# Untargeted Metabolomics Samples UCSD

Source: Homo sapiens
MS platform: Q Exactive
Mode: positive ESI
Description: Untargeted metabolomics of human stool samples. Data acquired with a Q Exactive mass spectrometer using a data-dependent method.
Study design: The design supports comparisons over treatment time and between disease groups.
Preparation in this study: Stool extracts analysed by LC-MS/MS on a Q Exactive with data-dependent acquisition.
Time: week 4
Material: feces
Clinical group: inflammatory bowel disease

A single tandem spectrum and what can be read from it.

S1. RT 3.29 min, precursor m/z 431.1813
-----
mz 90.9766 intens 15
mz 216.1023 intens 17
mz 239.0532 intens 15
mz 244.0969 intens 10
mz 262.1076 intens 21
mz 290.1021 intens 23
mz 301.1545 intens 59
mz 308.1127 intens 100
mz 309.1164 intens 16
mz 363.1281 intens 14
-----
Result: Not annotated.
